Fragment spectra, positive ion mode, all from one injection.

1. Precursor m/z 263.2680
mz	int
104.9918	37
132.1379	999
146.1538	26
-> Ion formula probably C14H35N2O2+. RT 24.4 min.
Annotated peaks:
  m/z 132.1379 C7H18NO+

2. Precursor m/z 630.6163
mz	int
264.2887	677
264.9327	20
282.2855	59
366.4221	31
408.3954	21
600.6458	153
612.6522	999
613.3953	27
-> Ion formula C42H80NO2+; adduct and structure open. This scan alone may not settle the call. Some main peaks are unassigned, so the spectrum may be mixed. RT 24.5 min.

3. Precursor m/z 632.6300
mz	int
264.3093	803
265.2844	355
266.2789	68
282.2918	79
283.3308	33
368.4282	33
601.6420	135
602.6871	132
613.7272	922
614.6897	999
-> Ion formula C42H82NO2+; adduct and structure open. This scan alone may not settle the call. Some main peaks are unassigned, so the spectrum may be mixed. RT 24.5 min.

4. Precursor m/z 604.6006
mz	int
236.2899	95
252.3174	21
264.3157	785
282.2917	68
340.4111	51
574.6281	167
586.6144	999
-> Ion formula probably C40H78NO2+. This scan alone may not settle the call. Some main peaks are unassigned, so the spectrum may be mixed. RT 24.5 min.

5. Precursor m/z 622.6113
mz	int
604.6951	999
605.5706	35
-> Ion formula C40H80NO3+; adduct and structure open. This scan alone may not settle the call. Some main peaks are unassigned, so the spectrum may be mixed. RT 24.6 min.

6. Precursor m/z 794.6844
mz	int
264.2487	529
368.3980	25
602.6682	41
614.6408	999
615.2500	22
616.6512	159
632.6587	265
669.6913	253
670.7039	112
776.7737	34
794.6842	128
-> Ion formula C48H92NO7+; adduct and structure open. This scan alone may not settle the call. RT 24.6 min.

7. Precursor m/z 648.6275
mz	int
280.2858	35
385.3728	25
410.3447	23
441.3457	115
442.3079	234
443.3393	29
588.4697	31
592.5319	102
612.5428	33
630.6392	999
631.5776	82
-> Ion formula probably C42H82NO3+. This scan alone may not settle the call. RT 24.7 min.

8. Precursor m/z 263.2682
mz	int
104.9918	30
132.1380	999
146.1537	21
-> Ion formula probably C14H35N2O2+. RT 24.8 min.
Annotated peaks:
  m/z 132.1380 C7H18NO+

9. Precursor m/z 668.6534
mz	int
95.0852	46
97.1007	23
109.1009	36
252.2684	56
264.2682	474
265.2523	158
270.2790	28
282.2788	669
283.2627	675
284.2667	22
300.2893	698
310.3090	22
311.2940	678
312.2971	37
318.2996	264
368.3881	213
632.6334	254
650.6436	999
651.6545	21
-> Likely the lipid Cer 42:0;O3 (C42H85NO4, [M+H]+). RT 24.9 min.
Annotated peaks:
  m/z 95.0852 C7H11+
  m/z 252.2684 C17H34N+
  m/z 264.2682 C18H34N+
  m/z 265.2523 C18H33O+
  m/z 282.2788 C18H36NO+
  m/z 283.2627 C18H35O2+
  m/z 300.2893 C18H38NO2+
  m/z 311.2940 C20H39O2+
  m/z 318.2996 C18H40NO3+
  m/z 368.3881 C24H50NO+
  m/z 632.6334 C42H82NO2+
  m/z 650.6436 C42H84NO3+

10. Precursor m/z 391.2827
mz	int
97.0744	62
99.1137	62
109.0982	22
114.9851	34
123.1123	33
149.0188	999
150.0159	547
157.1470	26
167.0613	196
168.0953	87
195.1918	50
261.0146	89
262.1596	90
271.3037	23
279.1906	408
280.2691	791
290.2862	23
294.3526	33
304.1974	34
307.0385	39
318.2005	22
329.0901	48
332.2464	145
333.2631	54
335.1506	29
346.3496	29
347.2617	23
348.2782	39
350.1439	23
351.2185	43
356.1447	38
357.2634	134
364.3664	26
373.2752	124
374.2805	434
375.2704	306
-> Ion formula probably C24H39O4+. Some main peaks are unassigned, so the spectrum may be mixed. RT 24.9 min.

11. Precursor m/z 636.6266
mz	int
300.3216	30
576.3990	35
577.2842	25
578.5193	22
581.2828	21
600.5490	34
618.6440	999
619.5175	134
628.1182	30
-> Ion formula probably C41H82NO3+. This scan alone may not settle the call. Some main peaks are unassigned, so the spectrum may be mixed. RT 25.0 min.

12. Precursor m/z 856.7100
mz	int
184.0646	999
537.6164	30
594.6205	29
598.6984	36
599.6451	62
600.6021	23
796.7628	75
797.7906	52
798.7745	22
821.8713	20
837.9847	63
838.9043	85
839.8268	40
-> Ion formula probably C50H99NO7P+. This scan alone may not settle the call. RT 25.0 min.
Annotated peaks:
  m/z 599.6451 C43H83+

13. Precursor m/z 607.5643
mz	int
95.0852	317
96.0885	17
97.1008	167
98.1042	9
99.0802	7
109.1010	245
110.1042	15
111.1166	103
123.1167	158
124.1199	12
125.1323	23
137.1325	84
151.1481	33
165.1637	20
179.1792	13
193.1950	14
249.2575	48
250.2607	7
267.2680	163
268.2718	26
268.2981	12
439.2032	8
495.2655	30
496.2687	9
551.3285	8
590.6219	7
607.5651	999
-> Ion formula C39H75O4+; adduct and structure open. Class: Glycerolipids. RT 25.1 min.
Annotated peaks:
  m/z 95.0852 C7H11+
  m/z 97.1008 C7H13+
  m/z 109.1010 C8H13+
  m/z 111.1166 C8H15+
  m/z 123.1167 C9H15+
  m/z 125.1323 C9H17+
  m/z 137.1325 C10H17+
  m/z 151.1481 C11H19+
  m/z 165.1637 C12H21+
  m/z 179.1792 C13H23+
  m/z 193.1950 C14H25+
  m/z 249.2575 C18H33+
  m/z 267.2680 C18H35O+
  m/z 607.5651 C39H75O4+ precursor

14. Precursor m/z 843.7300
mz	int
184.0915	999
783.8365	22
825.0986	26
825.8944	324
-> Ion formula probably C49H100N2O6P+. This scan alone may not settle the call. Some main peaks are unassigned, so the spectrum may be mixed. RT 25.1 min.

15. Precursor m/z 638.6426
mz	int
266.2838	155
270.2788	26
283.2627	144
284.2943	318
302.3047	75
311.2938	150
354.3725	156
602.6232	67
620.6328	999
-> Likely the lipid Cer 41:0;O2 (C41H83NO3, [M+H]+). RT 25.3 min.
Annotated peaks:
  m/z 266.2838 C18H36N+
  m/z 283.2627 C18H35O2+
  m/z 284.2943 C18H38NO+
  m/z 302.3047 C18H40NO2+
  m/z 311.2938 C20H39O2+
  m/z 354.3725 C23H48NO+
  m/z 602.6232 C41H80NO+
  m/z 620.6328 C41H82NO2+

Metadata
Sample origin: Homo sapiens
Instrument: LTQ Velos ETD
Study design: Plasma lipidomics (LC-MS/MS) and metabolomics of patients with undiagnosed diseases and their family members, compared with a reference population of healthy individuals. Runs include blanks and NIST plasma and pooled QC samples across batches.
Method: LC-MS/MS lipidomics, positive mode
Material: blood plasma
Study: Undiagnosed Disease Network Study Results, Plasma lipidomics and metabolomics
